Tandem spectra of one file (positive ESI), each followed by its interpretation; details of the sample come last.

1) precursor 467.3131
467.312 <100.0> C28H44NaO4+ precursor
329.172 <12.5> C18H26NaO4+
327.156 <3.9> C18H24NaO4+
128.953 <2.2>
95.084 <1.4>
171.006 <1.4>
164.920 <1.3>
321.204 <1.2>
431.413 <1.2>
405.704 <1.2>
96.026 <1.1>
424.833 <1.1>
209.771 <1.0>
Assignment: Ion formula probably C28H44NaO4+. Another ion of the same compound would help confirm this. Estimated probability 0.72. RT = 2593 s

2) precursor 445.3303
149.023 <100.0> C8H5O3+
341.017 <22.3>
359.031 <16.8>
139.148 <11.6> C10H19+
167.035 <9.8>
422.148 <8.8>
335.407 <7.2>
149.044 <7.1>
151.137 <6.9>
161.184 <6.3>
204.155 <6.2>
353.995 <5.7>
219.067 <5.5>
167.900 <5.5>
219.078 <5.4>
Assignment: Ion formula probably C28H45O4+. A better scan would help confirm this. Estimated probability 0.83. RT = 2616 s

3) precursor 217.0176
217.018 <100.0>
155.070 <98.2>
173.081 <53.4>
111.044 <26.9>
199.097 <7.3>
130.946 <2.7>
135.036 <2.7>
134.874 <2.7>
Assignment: Low-mass fragments fit 111.044 C6H7O2+. No confident formula. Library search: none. RT = 2675 s

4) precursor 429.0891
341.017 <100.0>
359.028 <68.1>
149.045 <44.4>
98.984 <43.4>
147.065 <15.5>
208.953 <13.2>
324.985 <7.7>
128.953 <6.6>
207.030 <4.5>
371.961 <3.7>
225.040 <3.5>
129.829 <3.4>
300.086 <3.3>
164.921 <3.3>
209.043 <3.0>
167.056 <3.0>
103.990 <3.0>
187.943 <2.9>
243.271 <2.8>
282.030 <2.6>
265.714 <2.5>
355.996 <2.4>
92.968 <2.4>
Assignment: Reads as siloxane background ion. Estimated probability 0.95. RT = 2592 s

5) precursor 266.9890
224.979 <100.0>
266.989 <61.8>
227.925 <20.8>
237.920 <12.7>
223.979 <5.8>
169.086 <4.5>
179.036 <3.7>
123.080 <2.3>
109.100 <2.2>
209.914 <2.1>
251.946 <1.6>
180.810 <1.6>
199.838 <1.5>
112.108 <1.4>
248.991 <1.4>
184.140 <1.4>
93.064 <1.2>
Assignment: Reads as inorganic or metal-containing ion. Estimated probability 0.80. RT = 2647 s

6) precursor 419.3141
149.023 <100.0> C8H5O3+
128.953 <11.3>
111.134 <6.3>
225.998 <6.0>
205.226 <5.6>
121.121 <5.1>
400.155 <5.0>
Assignment: C26H43O4+; most likely C26H42O4 as [M+H]+. No structure assigned. Estimated probability 0.70. RT = 2640 s.
Ranked candidates for C26H42O4 [M+H]+: 18% Diisononyl phthalate, CC(C)CCCCCCOC(=O)c1ccccc1C(=O)OCCCCCCC(C)C | 5% Octyl decyl phthalate, CCCCCCCCCCOC(=O)c1ccccc1C(=O)OCCCCCCCC | 3% 2-O-(5-methylhexyl) 1-O-undecyl benzene-1,2-dicarboxylate, CCCCCCCCCCCOC(=O)c1ccccc1C(=O)OCCCCC(C)C | 74% other

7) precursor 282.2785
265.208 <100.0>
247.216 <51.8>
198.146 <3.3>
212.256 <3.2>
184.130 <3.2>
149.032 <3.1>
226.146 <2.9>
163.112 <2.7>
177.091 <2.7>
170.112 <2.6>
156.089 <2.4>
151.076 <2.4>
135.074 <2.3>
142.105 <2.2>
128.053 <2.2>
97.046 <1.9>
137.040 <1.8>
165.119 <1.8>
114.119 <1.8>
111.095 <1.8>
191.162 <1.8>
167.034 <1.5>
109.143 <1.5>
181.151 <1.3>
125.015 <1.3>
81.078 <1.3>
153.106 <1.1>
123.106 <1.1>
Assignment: Ion formula probably C18H36NO+. A better scan would help confirm this. Some main peaks are unassigned, so the spectrum may be mixed. RT = 2645 s

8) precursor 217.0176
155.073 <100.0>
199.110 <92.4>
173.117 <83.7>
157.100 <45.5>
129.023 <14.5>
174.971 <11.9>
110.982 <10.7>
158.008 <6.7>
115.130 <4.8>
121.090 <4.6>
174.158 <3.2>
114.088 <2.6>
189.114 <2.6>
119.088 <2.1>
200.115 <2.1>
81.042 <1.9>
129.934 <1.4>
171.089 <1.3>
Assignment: Precursor loses C3H6 to 174.971. No confident formula. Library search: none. RT = 2602 s

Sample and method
Organism or sample type: Homo sapiens
Instrument: LTQ Orbitrap Velos
Time: 7 hours
Treatment: icMERS-CoV infection
Material: Calu-3 2B4 cells
Method: lipidomics, positive mode
Project: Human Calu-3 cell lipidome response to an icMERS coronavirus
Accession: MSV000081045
